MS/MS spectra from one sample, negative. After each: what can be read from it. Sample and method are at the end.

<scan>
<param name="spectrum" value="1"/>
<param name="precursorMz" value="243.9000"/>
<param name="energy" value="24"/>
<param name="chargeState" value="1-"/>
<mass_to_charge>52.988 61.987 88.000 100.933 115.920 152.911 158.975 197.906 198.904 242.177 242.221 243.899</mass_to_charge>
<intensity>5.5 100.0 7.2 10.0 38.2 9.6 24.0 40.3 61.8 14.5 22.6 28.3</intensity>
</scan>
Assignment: Reads as inorganic or metal-containing ion. RT = 9.1 min

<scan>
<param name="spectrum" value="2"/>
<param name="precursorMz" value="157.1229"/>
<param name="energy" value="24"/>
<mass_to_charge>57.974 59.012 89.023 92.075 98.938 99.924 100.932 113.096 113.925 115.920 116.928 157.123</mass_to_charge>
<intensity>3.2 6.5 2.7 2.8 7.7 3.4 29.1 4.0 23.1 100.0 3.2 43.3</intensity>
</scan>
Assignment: Best ion formula, uncertain: C9H17O2-. Much of the strong signal is not assigned to this ion. The spectrum may be mixed. RT = 9.1 min

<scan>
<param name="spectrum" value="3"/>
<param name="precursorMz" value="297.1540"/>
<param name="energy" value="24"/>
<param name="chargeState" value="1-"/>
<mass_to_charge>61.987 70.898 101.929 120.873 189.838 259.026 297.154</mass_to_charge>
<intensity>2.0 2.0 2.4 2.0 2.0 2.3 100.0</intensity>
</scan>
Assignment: Composition C16H25O3S-; not identified further. A better scan would help confirm this. RT = 9.2 min

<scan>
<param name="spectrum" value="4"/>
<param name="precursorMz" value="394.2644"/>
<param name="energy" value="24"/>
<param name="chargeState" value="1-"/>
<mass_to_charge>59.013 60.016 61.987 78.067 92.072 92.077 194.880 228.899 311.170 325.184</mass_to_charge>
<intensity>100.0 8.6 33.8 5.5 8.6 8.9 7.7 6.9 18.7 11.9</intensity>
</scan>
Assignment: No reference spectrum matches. Ranked ion formulas (unconfirmed): C19H40NO5S- (47% of fragment height). RT = 9.2 min

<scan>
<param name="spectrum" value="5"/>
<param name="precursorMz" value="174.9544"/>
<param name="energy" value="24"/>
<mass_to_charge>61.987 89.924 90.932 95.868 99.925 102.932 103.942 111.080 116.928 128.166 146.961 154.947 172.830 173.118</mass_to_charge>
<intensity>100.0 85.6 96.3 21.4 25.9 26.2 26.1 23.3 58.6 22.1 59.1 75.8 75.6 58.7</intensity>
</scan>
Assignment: Reads as inorganic or metal-containing ion. RT = 9.2 min

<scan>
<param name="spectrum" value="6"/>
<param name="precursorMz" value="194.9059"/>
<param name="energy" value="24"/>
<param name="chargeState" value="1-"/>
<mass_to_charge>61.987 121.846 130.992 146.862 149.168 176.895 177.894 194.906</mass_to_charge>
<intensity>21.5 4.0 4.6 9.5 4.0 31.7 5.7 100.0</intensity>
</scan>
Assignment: Reads as inorganic or metal-containing ion. RT = 9.2 min

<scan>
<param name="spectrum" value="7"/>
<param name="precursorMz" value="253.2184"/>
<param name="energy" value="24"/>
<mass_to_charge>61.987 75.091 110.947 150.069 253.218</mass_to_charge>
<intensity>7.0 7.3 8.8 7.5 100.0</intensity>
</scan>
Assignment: Best ion formula, uncertain: C16H29O2-. RT = 9.2 min

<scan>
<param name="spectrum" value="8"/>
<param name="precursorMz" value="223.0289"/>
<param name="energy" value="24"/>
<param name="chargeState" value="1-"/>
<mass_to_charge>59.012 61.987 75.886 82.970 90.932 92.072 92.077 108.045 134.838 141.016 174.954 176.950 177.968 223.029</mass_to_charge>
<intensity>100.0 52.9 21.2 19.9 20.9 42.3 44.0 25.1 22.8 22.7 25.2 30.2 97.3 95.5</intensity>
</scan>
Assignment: Reads as inorganic or metal-containing ion. RT = 9.2 min

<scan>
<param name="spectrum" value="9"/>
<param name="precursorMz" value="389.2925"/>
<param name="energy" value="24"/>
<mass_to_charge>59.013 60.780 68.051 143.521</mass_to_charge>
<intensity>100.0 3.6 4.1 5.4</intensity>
<annotation>"C2H3O2-" "" "" ""</annotation>
</scan>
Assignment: Best ion formula, uncertain: C21H41O6-. A better scan would help confirm this. RT = 9.2 min

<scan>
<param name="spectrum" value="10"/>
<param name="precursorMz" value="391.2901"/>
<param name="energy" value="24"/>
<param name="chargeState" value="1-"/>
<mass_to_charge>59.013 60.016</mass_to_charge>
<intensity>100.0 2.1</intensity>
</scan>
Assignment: Best ion formula, uncertain: C21H41O6-. The selected precursor is its M+2 isotope peak. RT = 9.2 min

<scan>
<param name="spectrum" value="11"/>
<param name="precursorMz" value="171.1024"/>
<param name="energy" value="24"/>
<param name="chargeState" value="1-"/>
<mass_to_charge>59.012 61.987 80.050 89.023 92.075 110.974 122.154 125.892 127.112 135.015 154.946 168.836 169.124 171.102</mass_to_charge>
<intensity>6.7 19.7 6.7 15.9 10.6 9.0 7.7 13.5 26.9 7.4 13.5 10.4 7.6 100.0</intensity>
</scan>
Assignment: Best ion formula, uncertain: C9H15O3-. A better scan would help confirm this. The spectrum may be mixed. RT = 9.2 min

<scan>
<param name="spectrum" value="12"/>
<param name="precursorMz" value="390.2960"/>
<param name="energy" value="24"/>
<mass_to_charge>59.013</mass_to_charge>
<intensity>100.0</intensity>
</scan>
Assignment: Best ion formula, uncertain: C21H41O6-. The selected precursor is its M+1 isotope peak. RT = 9.2 min

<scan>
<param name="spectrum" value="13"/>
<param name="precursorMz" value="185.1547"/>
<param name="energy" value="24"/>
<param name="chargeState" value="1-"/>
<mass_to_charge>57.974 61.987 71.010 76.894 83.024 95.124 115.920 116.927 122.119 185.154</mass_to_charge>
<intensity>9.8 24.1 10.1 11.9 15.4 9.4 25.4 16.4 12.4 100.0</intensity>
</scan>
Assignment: Best ion formula, uncertain: C11H21O2-. A better scan would help confirm this. The spectrum may be mixed. RT = 9.3 min

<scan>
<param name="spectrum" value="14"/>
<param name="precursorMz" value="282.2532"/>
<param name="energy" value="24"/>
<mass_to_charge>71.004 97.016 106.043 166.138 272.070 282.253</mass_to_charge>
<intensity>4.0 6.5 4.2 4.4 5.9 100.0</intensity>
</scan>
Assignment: Best ion formula, uncertain: C18H33O2-. The selected precursor is its M+1 isotope peak. RT = 9.3 min

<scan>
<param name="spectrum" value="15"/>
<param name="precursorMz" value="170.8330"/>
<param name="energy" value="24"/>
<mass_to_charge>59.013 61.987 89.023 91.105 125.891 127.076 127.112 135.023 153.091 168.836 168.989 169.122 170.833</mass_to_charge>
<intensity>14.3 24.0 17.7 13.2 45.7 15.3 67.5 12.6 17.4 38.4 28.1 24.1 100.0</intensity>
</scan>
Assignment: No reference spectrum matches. No confident formula. The spectrum may be mixed. RT = 9.3 min

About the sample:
Organism or sample type: Homo sapiens
MS platform: Thermo Q Exactive Orbitrap
Sample: strain: K562; material: cultured cells; genotype: IFITM3 overexpression; chromatography: Reversed phase; ACQUITY UPLC HSS T3 (150 x 2.1mm,1.8um); group: K562 Oe-IFITM3
Project: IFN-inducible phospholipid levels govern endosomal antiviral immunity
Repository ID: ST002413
